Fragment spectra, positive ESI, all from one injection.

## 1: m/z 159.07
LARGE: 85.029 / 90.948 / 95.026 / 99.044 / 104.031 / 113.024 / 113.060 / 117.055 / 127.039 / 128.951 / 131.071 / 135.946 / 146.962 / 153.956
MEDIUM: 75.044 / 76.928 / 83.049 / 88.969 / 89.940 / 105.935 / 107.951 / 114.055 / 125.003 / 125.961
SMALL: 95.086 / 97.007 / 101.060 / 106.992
Reads as inorganic or metal-containing ion. This scan alone may not settle the call. (p = 0.78). It comes off at 201 s.

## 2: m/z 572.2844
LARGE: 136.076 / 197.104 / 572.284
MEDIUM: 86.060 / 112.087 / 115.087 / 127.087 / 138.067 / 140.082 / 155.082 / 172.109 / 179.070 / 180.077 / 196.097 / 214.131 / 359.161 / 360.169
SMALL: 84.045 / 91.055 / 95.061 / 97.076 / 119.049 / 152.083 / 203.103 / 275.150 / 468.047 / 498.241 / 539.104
Small ions: 155.082 C7H11N2O2+, 140.082 C6H10N3O+, 138.067 C6H8N3O+, 136.076 C8H10NO+, 127.087 C6H11N2O+, 115.087 C5H11N2O+, 112.087 C5H10N3+, 86.060 C4H8NO+. Often a marker: 136.076 (tyrosine immonium); isomers are possible. It comes off at 202 s.

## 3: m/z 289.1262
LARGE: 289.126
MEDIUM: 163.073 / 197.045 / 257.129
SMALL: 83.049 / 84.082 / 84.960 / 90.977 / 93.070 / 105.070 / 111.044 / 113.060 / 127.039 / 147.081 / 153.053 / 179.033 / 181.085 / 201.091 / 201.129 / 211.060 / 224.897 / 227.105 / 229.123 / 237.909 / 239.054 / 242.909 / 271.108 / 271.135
Small ions: 113.060 C6H9O2+, 111.044 C6H7O2+, 105.070 C8H9+, 93.070 C7H9+, 83.049 C5H7O+. It comes off at 202 s.

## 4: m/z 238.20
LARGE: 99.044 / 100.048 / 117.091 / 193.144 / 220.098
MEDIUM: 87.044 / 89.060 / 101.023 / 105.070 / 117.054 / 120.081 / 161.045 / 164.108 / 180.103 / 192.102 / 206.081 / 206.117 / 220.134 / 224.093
No annotation. It comes off at 203 s.

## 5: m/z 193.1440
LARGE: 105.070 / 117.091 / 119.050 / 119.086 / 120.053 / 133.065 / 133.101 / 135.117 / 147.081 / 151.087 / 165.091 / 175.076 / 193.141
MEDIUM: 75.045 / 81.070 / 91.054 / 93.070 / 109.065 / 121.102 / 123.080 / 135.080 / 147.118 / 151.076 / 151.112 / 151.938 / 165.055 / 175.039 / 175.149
Small ions: 117.091 C6H13O2+, 75.045 C3H7O2+. It comes off at 208 s.

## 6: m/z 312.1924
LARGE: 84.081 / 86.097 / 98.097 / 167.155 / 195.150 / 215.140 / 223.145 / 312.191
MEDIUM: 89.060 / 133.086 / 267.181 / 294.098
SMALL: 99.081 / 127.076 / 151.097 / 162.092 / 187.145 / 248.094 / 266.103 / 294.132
Small ions: 167.155 C10H19N2+, 133.086 C6H13O3+, 98.097 C6H12N+, 89.060 C4H9O2+, 86.097 C5H12N+, 84.081 C5H10N+. Often a marker: 86.097 (leucine or isoleucine immonium), 84.081 (lysine or pipecolate immonium); isomers are possible. It comes off at 209 s.

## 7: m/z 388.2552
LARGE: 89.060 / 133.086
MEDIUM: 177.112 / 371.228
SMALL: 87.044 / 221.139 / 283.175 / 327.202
Small ions: 133.086 C6H13O3+, 89.060 C4H9O2+. Often a marker: 133.086 (polyethylene glycol unit), 89.060 (polyethylene glycol unit); isomers are possible. It comes off at 212 s.

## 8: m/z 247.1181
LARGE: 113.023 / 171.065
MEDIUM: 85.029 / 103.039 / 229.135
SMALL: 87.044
Small ions: 171.065 C8H11O4+, 113.023 C5H5O3+, 103.039 C4H7O3+, 85.029 C4H5O2+. It comes off at 212 s.

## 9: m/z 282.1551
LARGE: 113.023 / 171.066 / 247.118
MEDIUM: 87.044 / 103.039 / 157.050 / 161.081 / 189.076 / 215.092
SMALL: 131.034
Small ions: 161.081 C7H13O4+, 103.039 C4H7O3+, 87.044 C4H7O2+. It comes off at 213 s.

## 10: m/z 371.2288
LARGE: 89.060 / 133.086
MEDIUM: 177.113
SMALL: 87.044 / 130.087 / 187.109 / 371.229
Small ions: 133.086 C6H13O3+, 89.060 C4H9O2+. Often a marker: 133.086 (polyethylene glycol unit), 89.060 (polyethylene glycol unit); isomers are possible. It comes off at 214 s.

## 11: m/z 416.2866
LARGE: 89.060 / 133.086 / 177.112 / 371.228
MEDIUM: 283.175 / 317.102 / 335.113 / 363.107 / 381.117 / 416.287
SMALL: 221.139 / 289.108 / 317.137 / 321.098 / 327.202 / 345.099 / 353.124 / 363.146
Small ions: 133.086 C6H13O3+, 89.060 C4H9O2+. Often a marker: 133.086 (polyethylene glycol unit), 89.060 (polyethylene glycol unit); isomers are possible. It comes off at 214 s.

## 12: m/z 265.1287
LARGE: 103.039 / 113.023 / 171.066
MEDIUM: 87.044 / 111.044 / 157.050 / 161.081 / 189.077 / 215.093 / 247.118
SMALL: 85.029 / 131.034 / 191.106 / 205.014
Small ions: 103.039 C4H7O3+, 87.044 C4H7O2+. It comes off at 214 s.

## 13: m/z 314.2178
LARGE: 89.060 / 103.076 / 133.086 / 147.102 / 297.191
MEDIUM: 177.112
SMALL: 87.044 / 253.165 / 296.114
Small ions: 103.076 C5H11O2+, 89.060 C4H9O2+. Often a marker: 89.060 (polyethylene glycol unit); isomers are possible. It comes off at 218 s.

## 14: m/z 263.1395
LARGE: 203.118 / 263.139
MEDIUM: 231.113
Unknown. It comes off at 218 s.

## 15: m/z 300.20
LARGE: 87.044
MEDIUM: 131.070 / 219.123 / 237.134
Small ions: 87.044 C4H7O2+. It comes off at 220 s.

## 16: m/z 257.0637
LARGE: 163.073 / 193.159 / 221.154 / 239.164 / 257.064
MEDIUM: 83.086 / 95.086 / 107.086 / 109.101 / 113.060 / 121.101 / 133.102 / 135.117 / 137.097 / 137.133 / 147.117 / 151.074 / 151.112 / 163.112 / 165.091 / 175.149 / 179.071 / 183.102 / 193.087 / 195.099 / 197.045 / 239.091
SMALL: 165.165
Small ions: 113.060 C6H9O2+. It comes off at 221 s.

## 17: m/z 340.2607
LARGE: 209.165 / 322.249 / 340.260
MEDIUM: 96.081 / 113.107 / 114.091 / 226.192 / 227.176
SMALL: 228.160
Small ions: 114.091 C6H12NO+, 113.107 C6H13N2+, 96.081 C6H10N+. It comes off at 221 s.

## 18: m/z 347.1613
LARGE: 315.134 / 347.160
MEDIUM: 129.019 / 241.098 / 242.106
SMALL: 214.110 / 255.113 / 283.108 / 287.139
Small ions: 129.019 C5H5O4+. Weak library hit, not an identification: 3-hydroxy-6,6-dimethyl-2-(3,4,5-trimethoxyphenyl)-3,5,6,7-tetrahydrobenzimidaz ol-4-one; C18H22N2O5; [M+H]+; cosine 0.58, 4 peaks. It comes off at 221 s.

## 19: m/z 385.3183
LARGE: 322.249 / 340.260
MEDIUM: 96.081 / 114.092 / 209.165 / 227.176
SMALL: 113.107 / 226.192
Small ions: 114.092 C6H12NO+, 96.081 C6H10N+. It comes off at 223 s.

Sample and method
Source given for the study: environmental samples
Instrument: Q Exactive
Study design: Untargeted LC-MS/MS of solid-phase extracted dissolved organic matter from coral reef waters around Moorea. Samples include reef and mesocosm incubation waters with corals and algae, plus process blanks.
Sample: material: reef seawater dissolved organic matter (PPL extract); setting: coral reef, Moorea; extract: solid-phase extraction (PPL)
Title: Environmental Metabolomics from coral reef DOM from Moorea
